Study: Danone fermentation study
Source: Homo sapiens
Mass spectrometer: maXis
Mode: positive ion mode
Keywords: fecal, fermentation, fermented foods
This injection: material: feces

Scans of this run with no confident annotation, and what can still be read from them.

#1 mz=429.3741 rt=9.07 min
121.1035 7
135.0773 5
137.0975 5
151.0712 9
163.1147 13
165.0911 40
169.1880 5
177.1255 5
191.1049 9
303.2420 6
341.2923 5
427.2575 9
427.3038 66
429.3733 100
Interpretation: The ion is C29H49O2+. A better scan would help confirm this.

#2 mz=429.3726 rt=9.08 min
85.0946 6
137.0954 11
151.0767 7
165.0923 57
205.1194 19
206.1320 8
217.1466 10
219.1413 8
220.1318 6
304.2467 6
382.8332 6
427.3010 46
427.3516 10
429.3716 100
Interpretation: Best ion formula, uncertain: C29H49O2+.

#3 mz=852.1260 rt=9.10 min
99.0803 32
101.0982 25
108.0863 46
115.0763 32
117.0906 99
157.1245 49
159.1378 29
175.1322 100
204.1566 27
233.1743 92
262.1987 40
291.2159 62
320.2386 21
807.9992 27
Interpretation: Small ions: 115.0763 C6H11O2+. No confident formula. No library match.

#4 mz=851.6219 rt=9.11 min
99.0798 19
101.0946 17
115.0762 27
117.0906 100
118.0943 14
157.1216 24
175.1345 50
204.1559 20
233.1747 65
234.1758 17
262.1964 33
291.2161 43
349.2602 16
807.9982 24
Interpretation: Small ions: 115.0762 C6H11O2+. No confident formula. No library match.

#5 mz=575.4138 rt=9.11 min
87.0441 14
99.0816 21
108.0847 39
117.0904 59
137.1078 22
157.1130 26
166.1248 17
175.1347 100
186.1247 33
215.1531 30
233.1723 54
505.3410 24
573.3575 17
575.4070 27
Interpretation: Small ions: 137.1078 C8H13N2+, 87.0441 C4H7O2+. No confident formula. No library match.

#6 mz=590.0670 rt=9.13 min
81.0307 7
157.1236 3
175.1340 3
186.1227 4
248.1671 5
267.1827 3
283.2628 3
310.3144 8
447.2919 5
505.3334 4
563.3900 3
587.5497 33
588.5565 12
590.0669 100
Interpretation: Likely inorganic or metal-containing ion.

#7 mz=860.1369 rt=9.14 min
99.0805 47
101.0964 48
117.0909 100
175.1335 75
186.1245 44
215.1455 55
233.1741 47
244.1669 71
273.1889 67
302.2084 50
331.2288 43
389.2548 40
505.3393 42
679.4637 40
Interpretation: Small ions: 101.0964 C6H13O+, 99.0805 C6H11O+. No confident formula. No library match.

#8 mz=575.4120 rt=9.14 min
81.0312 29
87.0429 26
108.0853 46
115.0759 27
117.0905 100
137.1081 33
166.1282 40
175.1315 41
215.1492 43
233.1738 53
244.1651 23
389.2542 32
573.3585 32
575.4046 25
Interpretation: Small ions: 137.1081 C8H13N2+, 115.0759 C6H11O2+. No confident formula. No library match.

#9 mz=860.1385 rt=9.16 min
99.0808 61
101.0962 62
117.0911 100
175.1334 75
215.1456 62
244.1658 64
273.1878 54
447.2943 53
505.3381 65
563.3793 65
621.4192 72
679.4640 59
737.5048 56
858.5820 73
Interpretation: Small ions: 117.0911 C6H13O2+, 101.0962 C6H13O+, 99.0808 C6H11O+. No confident formula. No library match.

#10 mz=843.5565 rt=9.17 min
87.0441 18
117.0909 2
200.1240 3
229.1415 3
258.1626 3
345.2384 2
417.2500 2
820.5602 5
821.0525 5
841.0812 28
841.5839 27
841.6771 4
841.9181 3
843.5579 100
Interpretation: Small ions: 87.0441 C4H7O2+. No confident formula. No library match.

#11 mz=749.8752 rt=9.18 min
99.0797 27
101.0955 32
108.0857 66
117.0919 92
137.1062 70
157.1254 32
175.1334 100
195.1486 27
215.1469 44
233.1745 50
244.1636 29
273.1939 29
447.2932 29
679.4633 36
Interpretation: Small ions: 117.0919 C6H13O2+. No confident formula. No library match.

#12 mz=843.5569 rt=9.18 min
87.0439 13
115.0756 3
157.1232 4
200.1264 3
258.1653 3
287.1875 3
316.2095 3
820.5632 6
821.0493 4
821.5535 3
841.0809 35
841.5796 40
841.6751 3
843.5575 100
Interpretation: Small ions: 157.1232 C9H17O2+, 115.0756 C6H11O2+, 87.0439 C4H7O2+. No confident formula. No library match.

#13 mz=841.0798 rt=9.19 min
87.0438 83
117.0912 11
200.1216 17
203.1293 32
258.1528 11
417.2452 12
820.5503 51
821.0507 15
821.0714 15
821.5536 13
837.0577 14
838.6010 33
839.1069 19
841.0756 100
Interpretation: Neutral losses: HF to 821.0714. Small ions: 117.0912 C6H13O2+, 87.0438 C4H7O2+. No confident formula. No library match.

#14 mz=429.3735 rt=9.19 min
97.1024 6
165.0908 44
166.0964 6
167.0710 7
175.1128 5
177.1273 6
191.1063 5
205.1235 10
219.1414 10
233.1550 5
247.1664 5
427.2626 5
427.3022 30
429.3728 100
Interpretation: Best ion formula, uncertain: C29H49O2+.
Fragment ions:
- 165.0908 C10H13O2+
- 175.1128 C12H15O+
- 177.1273 C12H17O+
- 191.1063 C12H15O2+
- 205.1235 C13H17O2+
- 233.1550 C15H21O2+ (loss of C14H28)
- 429.3728 precursor

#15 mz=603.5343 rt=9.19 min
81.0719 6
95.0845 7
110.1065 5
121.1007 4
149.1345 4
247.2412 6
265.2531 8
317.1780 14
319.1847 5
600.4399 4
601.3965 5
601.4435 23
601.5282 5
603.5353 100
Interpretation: Best ion formula, uncertain: C39H71O4+.

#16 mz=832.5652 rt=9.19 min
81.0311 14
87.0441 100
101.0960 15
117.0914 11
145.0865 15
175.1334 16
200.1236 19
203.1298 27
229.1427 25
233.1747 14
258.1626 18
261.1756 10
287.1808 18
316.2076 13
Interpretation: Small ions: 145.0865 C7H13O3+, 117.0914 C6H13O2+, 87.0441 C4H7O2+. No confident formula. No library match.

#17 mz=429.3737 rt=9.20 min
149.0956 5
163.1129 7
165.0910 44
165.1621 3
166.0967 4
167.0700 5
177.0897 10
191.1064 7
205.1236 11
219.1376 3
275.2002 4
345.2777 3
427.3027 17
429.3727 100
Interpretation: The ion is C29H49O2+. A better scan would help confirm this.
Fragment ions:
- 149.0956 C10H13O+
- 163.1129 C11H15O+
- 165.0910 C10H13O2+
- 191.1064 C12H15O2+
- 205.1236 C13H17O2+
- 219.1376 C14H19O2+
- 275.2002 C18H27O2+ (loss of C11H22)
- 345.2777 C23H37O2+ (loss of C6H12)
- 429.3727 precursor

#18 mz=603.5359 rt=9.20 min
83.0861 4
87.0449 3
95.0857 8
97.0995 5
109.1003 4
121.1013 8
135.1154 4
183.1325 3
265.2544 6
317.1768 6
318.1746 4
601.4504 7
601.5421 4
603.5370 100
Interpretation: Best ion formula, uncertain: C39H71O4+.

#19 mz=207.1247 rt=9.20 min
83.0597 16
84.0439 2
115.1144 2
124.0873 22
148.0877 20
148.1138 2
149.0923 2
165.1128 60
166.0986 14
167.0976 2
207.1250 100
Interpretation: C10H15N4O+; most likely C10H14N4O as [M+H]+. No structure assigned. A better scan would help confirm this.
Fragment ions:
- 83.0597 C4H7N2+ (loss of C6H8N2O)
- 124.0873 C6H10N3+ (loss of C4H5NO)
- 148.0877 C8H10N3+ (loss of C2H5NO)
- 165.1128 C8H13N4+ (loss of C2H2O)
- 166.0986 C8H12N3O+ (loss of C2H3N)
- 207.1250 precursor

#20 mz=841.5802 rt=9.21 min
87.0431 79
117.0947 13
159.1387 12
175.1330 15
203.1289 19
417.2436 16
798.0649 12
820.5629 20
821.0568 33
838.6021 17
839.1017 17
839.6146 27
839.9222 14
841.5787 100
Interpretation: Small ions: 159.1387 C9H19O2+. No confident formula. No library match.

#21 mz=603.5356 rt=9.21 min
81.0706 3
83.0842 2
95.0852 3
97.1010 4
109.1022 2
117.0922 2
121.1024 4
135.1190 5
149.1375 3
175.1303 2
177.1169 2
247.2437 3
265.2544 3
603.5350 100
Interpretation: Best ion formula, uncertain: C39H71O4+.

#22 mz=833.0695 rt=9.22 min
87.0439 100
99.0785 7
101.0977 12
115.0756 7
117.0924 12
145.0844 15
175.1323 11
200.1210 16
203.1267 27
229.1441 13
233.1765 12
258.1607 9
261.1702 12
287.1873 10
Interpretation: Small ions: 115.0756 C6H11O2+, 87.0439 C4H7O2+. No confident formula. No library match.

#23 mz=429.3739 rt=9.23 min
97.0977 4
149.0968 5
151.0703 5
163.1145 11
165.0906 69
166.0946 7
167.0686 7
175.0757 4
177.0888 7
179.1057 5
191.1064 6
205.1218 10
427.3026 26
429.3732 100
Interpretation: The ion is C29H49O2+. A better scan would help confirm this.
Fragment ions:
- 149.0968 C10H13O+
- 165.0906 C10H13O2+
- 175.0757 C11H11O2+
- 191.1064 C12H15O2+
- 205.1218 C13H17O2+
- 429.3732 precursor

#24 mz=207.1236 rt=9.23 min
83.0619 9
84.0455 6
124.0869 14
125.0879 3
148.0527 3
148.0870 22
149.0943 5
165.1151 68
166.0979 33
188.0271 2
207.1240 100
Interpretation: The ion is C10H15N4O+.

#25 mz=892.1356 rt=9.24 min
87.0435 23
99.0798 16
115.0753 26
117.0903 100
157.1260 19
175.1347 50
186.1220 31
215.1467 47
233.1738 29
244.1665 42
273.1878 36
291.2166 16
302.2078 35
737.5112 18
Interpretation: Small ions: 87.0435 C4H7O2+. No confident formula. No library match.

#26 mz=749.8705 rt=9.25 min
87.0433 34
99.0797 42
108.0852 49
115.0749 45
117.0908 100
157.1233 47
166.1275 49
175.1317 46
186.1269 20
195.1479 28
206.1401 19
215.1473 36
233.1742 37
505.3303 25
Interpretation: Small ions: 157.1233 C9H17O2+. No confident formula. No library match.

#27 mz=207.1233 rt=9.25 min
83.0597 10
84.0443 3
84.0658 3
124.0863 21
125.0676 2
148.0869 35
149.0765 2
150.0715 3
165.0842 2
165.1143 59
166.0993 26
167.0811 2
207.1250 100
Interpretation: The ion is C10H15N4O+. A better scan would help confirm this.
Fragment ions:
- 83.0597 C4H7N2+ (loss of C6H8N2O)
- 84.0443 C4H6NO+ (loss of C6H9N3)
- 124.0863 C6H10N3+ (loss of C4H5NO)
- 148.0869 C8H10N3+ (loss of C2H5NO)
- 165.1143 C8H13N4+ (loss of C2H2O)
- 207.1250 precursor

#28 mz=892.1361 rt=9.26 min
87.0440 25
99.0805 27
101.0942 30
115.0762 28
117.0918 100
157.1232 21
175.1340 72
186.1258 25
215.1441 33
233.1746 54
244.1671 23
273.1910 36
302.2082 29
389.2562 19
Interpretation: Small ions: 157.1232 C9H17O2+, 117.0918 C6H13O2+, 115.0762 C6H11O2+, 99.0805 C6H11O+, 87.0440 C4H7O2+. No confident formula. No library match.

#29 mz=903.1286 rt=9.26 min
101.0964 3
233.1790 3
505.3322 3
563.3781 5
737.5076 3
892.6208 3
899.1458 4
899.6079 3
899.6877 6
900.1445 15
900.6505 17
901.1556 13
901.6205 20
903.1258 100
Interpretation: Small ions: 101.0964 C6H13O+. No confident formula. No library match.
